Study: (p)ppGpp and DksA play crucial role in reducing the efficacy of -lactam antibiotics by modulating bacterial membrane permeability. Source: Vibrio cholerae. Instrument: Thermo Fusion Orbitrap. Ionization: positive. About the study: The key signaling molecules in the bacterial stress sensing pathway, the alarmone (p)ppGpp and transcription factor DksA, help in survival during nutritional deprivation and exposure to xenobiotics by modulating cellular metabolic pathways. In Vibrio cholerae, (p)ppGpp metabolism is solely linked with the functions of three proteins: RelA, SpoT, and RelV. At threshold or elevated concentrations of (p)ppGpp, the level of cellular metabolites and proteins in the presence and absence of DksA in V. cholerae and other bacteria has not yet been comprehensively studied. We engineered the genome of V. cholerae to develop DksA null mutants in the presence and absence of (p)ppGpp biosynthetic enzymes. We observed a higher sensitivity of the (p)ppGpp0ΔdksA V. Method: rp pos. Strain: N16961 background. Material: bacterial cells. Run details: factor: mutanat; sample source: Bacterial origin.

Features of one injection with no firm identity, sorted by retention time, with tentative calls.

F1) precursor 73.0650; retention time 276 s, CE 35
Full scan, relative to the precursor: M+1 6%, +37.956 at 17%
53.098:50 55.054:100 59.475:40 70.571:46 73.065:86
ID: The ion is C4H9O+. A better scan would help confirm this.

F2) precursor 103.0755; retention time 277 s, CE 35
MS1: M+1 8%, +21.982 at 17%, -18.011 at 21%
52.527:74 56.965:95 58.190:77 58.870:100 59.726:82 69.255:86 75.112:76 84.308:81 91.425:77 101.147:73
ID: The ion is C5H11O2+. A better scan would help confirm this. Much of the strong signal is not assigned to this ion.

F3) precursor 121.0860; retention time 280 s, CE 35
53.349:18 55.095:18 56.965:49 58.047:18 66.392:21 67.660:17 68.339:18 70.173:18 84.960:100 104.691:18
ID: Tentative composition C5H13O3+. Much of the strong signal is not assigned to this ion. The spectrum may be mixed.

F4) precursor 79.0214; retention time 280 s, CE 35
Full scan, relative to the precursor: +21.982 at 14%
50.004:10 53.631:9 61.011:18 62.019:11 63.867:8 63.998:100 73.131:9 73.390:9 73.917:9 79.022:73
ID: Ion C2H7OS+, likely [M+H]+ of C2H6OS; structure open. A better scan would help confirm this. Confidence 0.71.
Assigned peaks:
79.022 precursor
61.011 C2H5S+ loss of H2O
Candidates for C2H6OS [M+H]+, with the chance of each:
Dimethyl sulfoxide, C[S+](C)[O-] 0.37
2-Mercaptoethanol, OCCS 0.14
1-sulfanylethanol, CC(O)S 0.04
none of these 0.45

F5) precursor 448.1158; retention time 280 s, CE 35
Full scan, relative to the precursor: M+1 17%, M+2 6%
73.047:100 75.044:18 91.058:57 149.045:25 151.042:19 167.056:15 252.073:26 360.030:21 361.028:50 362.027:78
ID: Likely metal adduct ion. Confidence 0.89.

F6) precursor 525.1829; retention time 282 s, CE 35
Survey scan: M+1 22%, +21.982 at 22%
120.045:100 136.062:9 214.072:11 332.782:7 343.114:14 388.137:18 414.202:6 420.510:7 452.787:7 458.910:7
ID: [M+H]+ of C22H28N4O11; best candidate, uncertain: Nc1ccc(C(=O)NC(CCC(=O)NC(CCC(=O)NC(CCC(=O)O)C(=O)O)C(=O)O)C(=O)O)cc1. Confidence 0.65.
Assigned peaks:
388.137 C15H22N3O9+
343.114 C14H19N2O8+
214.072 C9H12NO5+
120.045 C7H6NO+
Candidates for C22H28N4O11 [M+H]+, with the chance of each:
Nc1ccc(C(=O)NC(CCC(=O)NC(CCC(=O)NC(CCC(=O)O)C(=O)O)C(=O)O)C(=O)O)cc1 0.65
none of these 0.35

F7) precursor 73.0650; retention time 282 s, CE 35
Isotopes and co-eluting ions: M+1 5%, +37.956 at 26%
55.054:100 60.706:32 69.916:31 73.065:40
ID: The ion is C4H9O+. Confidence 0.98.
Assigned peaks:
73.065 precursor
55.054 C4H7+ loss of H2O
Candidates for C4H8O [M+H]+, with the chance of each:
2-methylpropanal, CC(C)C=O 0.14
Butanone, CCC(C)=O 0.08
Butanal, CCCC=O 0.04
none of these 0.74

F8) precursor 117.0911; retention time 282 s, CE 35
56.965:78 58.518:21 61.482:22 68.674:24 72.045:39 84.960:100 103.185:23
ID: Ion C6H13O2+, likely [M+H]+ of C6H12O2; structure open. Much of the strong signal is not assigned to this ion. The spectrum may be mixed.

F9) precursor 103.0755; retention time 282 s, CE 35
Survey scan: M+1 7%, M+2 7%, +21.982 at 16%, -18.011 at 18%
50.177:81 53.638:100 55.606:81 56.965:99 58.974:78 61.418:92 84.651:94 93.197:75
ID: The ion is C5H11O2+. A better scan would help confirm this. Much of the strong signal is not assigned to this ion.

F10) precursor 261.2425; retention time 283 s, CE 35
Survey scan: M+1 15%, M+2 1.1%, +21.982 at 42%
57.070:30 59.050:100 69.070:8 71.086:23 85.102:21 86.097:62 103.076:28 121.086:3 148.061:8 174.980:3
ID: Small ions: 103.076 C5H11O2+, 85.102 C6H13+, 71.086 C5H11+, 59.050 C3H7O+, 57.070 C4H9+.

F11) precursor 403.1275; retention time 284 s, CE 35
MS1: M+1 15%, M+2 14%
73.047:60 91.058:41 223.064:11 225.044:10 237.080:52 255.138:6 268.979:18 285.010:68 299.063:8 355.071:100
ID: Likely siloxane background ion. Confidence 0.95.

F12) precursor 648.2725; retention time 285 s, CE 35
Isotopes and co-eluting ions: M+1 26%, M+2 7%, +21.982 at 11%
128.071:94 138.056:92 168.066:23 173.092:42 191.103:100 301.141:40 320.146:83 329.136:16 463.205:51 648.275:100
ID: Ion C26H42N5O14+, likely [M+H]+ of C26H41N5O14; structure open. Confidence 0.80.
Assigned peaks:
648.275 precursor
329.136 C14H21N2O7+
320.146 C12H22N3O7+
301.141 C13H21N2O6+
191.103 C7H15N2O4+
173.092 C7H13N2O3+
168.066 C8H10NO3+
138.056 C7H8NO2+
128.071 C6H10NO2+
Candidates, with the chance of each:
CC(=O)NC1C2OCC(O2)C(O)C1OC(C)C(=O)NC(C)C(=O)NC(CCC(=O)NC(CCCC(N)C(=O)O)C(=O)O)C(=O)O as [M+H]+ 0.21
CC(=O)NC1C(O)OC(CO)C(O)C1OC(C)C(=O)NC(C)C(=O)NC(CCC(=O)NC(CCCC(N)C(=O)O)C(=O)O)C(=O)O as [M+H-H2O]+ 0.13
none of these 0.66

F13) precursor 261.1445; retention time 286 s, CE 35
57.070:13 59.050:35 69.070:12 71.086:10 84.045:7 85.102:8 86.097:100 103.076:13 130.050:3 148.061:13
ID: Ion C11H21N2O5+, likely [M+H]+ of C11H20N2O5; structure open. Likely class: Carboxylic acids and derivatives. Confidence 0.89. The spectrum may be mixed.
Assigned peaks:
148.061 C5H10NO4+
103.076 C5H11O2+
86.097 C5H12N+
85.102 C6H13+
84.045 C4H6NO+
71.086 C5H11+
69.070 C5H9+
59.050 C3H7O+
57.070 C4H9+
Candidates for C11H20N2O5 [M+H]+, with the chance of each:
Isoleucylglutamate, CCC(C)C(N)C(=O)NC(CCC(=O)O)C(=O)O 0.15
Leu-Glu, CC(C)CC(N)C(=O)NC(CCC(=O)O)C(=O)O 0.14
none of these 0.71

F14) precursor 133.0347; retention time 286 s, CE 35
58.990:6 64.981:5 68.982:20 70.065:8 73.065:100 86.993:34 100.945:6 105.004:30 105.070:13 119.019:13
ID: Likely magnesium adduct ion: MgC3H9O4+. Confidence 0.97. The spectrum may be mixed.

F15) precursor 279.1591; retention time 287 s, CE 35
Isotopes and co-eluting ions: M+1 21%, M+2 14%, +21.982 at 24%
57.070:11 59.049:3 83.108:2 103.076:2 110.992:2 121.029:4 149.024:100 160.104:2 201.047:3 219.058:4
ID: Likely Dibutyl phthalate, CCCCOC(=O)c1ccccc1C(=O)OCCCC or a close isomer (C16H22O4, [M+H]+). Likely class: Benzene and substituted derivatives. Confidence 0.82.
Assigned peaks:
149.024 C8H5O3+
121.029 C7H5O2+
57.070 C4H9+
Candidates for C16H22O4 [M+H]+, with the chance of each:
Dibutyl phthalate, CCCCOC(=O)c1ccccc1C(=O)OCCCC 0.82
Diisobutyl phthalate, CC(C)COC(=O)c1ccccc1C(=O)OCC(C)C 0.06
none of these 0.12

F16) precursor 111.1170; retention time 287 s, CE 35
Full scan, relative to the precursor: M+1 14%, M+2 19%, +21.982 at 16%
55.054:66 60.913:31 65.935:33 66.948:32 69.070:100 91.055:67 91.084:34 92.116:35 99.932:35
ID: The ion is C8H15+. A better scan would help confirm this. Much of the strong signal is not assigned to this ion.

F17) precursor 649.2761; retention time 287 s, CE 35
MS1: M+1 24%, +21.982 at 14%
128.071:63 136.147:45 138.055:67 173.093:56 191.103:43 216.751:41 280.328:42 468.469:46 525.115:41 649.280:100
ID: Tentative composition C26H42N5O14+. What was isolated is the M+1 isotope of that ion.

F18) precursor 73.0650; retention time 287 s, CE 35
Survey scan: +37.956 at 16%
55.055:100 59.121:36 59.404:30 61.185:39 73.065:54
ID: The ion is C4H9O+. A better scan would help confirm this.

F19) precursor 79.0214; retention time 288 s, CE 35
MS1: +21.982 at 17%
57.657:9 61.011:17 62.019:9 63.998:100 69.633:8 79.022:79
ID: [M+H]+ of C2H6OS: Dimethyl sulfoxide, C[S+](C)[O-]. Confidence 0.90.
Assigned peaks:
79.022 precursor
61.011 C2H5S+ loss of H2O
Candidates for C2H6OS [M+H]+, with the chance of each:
Dimethyl sulfoxide, C[S+](C)[O-] 0.90
none of these 0.10

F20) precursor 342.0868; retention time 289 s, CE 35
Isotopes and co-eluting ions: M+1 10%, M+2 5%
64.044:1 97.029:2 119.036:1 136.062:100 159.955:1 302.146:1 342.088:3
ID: Tentative composition C12H16N5O5S+. Confidence 0.59.
Assigned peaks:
342.088 precursor
136.062 C5H6N5+
Candidates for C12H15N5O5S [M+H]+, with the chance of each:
Nc1ncnc2c1ncn2C1OC(SCCC(=O)O)C(O)C1O 0.08
Nc1ncnc2c1ncn2C1OC(CSCC(=O)O)C(O)C1O (in silico) 0.06
Nc1ncnc2c1ncn2C1OC(CO)C(O)C1SCC(=O)O 0.04
none of these 0.82

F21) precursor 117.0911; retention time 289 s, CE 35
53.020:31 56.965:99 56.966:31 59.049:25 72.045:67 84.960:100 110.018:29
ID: Ion C6H13O2+, likely [M+H]+ of C6H12O2; structure open. Much of the strong signal is not assigned to this ion. The spectrum may be mixed.

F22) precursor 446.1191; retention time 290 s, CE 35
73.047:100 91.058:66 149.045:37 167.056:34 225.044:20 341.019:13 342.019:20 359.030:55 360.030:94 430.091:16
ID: Likely siloxane background ion. Confidence 0.95.

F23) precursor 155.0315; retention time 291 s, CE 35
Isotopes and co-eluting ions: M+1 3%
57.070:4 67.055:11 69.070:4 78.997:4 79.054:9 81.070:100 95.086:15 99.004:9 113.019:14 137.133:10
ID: Tentative composition C5H8NaO4+. Much of the strong signal is not assigned to this ion.

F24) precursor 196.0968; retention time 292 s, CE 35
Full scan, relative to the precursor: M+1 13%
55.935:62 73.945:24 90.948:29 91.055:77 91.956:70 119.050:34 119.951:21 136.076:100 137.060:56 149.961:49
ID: [M+H]+ of C10H13NO3; best candidate, uncertain: Tyrosine methyl ester, COC(=O)C(N)Cc1ccc(O)cc1. Confidence 0.58.
Assigned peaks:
137.060 C8H9O2+ loss of C2H5NO
136.076 C8H10NO+ loss of C2H4O2
119.050 C8H7O+ loss of C2H7NO2
91.055 C7H7+
Candidates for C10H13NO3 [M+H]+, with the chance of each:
Tyrosine methyl ester, COC(=O)C(N)Cc1ccc(O)cc1 0.58
none of these 0.42

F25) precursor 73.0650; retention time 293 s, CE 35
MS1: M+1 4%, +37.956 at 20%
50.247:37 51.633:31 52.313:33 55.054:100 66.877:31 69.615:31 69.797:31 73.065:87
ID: The ion is C4H9O+. A better scan would help confirm this. Much of the strong signal is not assigned to this ion.

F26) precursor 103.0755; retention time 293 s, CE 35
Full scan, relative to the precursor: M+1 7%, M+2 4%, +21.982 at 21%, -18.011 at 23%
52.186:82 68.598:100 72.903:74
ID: Tentative composition C5H11O2+. A better scan would help confirm this. Much of the strong signal is not assigned to this ion.

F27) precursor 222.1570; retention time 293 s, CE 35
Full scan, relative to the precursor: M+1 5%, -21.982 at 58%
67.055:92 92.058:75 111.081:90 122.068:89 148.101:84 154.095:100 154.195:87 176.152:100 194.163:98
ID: The ion is C14H21O2+. What was isolated is the M+1 isotope of that ion.

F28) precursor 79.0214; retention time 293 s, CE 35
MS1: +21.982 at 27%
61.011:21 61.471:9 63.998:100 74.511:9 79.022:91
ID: [M+H]+ of C2H6OS: Dimethyl sulfoxide, C[S+](C)[O-]. Confidence 0.90.
Assigned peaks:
79.022 precursor
61.011 C2H5S+ loss of H2O
Candidates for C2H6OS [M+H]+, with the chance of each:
Dimethyl sulfoxide, C[S+](C)[O-] 0.90
none of these 0.10

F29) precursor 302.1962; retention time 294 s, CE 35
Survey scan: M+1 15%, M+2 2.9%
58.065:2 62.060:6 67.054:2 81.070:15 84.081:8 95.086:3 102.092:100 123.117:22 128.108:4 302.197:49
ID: [M+H]+ of C15H27NO5; best candidate, uncertain: CC1(C)CC(OC(=O)CCC(=O)O)CC(C)(C)N1CCO. Confidence 0.65.
Assigned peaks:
302.197 precursor
128.108 C7H14NO+
123.117 C9H15+
102.092 C5H12NO+
84.081 C5H10N+
81.070 C6H9+
62.060 C2H8NO+
Candidates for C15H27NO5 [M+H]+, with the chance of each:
CC1(C)CC(OC(=O)CCC(=O)O)CC(C)(C)N1CCO 0.65
CC1(C)CC(O)CC(C)(C)N1CCOC(=O)CCC(=O)O 0.05
CCON1C(C)(C)CC(OC(=O)CCC(=O)O)CC1(C)C 0.04
CC(O)N1C(C)(C)CC(OC(=O)CCC(=O)O)CC1(C)C 0.03
none of these 0.23

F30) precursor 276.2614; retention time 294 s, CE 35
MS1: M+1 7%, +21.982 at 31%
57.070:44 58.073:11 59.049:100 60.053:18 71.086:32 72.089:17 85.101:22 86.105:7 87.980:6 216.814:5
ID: Ion C16H35O3+, likely [M+H]+ of C16H34O3; structure open. What was isolated is the M+1 isotope of that ion. Confidence 0.92.
